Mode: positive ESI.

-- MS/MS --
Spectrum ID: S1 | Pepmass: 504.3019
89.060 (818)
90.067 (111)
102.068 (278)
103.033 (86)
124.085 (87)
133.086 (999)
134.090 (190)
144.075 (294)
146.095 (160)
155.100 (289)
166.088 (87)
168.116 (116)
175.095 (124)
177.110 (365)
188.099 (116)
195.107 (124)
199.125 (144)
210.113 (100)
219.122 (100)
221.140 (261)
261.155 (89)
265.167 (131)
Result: Tentative composition C21H46NO12+. A better scan would help confirm this. Elutes at 219 s.
Peaks: 89.060 C4H9O2+; 210.113 C11H16NO3+; 219.122 C10H19O5+; 221.140 C13H19NO2+•; 265.167 C15H23NO3+•

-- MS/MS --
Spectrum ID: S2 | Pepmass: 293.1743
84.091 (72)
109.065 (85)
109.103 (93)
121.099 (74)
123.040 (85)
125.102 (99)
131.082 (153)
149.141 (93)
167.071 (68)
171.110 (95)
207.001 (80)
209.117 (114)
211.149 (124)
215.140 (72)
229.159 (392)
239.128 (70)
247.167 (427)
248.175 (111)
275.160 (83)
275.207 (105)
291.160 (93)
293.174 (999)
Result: The ion is C17H25O4+. Elutes at 219 s.

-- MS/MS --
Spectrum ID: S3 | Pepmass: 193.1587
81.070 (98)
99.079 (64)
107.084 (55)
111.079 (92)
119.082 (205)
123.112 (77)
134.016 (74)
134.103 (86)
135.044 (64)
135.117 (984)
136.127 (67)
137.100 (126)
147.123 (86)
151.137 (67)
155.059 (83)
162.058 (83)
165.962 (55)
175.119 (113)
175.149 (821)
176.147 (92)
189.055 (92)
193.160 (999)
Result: Likely formula C13H20O ([M+H]+, ion C13H21O+). A better scan would help confirm this. Elutes at 222 s.
Peaks: 81.070 C6H9+; 107.084 C8H11+; 135.117 C10H15+; 175.149 C13H19+; 193.160 C13H21O+ (precursor)
Possible structures for C13H20O [M+H]+ (probability): Ionone, CC(=O)C=CC1C(C)=CCCC1(C)C, p=0.09; 1-(3-methyl-6-prop-1-en-2-ylcyclohex-2-en-1-yl)propan-2-one, C=C(C)C1CCC(C)=CC1CC(C)=O, p=0.05; pseudoionone, CC(=O)C=CC=C(C)CCC=C(C)C, p=0.03; not listed, p=0.83

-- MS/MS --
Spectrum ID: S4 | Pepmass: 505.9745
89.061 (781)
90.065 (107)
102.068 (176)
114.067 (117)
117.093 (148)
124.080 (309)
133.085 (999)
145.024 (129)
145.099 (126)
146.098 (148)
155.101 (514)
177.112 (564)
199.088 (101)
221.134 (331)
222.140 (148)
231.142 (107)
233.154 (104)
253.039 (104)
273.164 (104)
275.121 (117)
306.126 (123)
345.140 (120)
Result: No confident formula. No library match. Elutes at 220 s.

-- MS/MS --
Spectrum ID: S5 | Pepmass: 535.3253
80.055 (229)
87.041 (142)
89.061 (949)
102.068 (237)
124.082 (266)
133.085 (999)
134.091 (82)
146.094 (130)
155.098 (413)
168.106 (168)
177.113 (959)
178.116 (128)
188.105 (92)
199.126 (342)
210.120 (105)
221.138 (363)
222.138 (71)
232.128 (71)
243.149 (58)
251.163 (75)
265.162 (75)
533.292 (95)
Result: Tentative composition C30H47O8+. A better scan would help confirm this. Elutes at 222 s.
Peaks: 251.163 C15H23O3+

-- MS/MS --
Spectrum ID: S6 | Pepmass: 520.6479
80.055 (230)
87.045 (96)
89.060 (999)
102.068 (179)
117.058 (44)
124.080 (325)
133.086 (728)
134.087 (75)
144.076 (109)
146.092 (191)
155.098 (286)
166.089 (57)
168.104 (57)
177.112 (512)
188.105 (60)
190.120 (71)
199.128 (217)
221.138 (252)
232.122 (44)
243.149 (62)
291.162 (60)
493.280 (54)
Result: Fragments with one fitting formula: 146.092 C5H12N3O2+, 144.076 C5H10N3O2+, 89.060 C4H9O2+, 87.045 C4H7O2+. Often a marker: 89.060 (polyethylene glycol unit); isomers are possible. No confident formula. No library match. Elutes at 220 s.

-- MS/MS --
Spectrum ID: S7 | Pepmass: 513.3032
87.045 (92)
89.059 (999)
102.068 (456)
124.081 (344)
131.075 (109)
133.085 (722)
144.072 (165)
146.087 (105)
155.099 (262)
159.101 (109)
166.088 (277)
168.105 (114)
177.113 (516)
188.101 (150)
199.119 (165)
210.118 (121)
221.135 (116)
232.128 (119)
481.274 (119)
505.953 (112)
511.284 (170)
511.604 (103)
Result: Fragments with one fitting formula: 89.059 C4H9O2+, 87.045 C4H7O2+. Often a marker: 89.059 (polyethylene glycol unit); isomers are possible. No confident formula. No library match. Elutes at 220 s.

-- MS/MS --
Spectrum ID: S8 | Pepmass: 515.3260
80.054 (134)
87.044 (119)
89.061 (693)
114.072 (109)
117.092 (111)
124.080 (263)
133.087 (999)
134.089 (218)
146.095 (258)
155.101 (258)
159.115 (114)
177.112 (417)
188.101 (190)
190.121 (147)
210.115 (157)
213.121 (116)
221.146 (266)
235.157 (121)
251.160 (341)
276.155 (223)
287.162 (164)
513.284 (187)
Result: Tentative composition C23H48NO11+. What was isolated is the M+1 isotope of that ion. Elutes at 221 s.
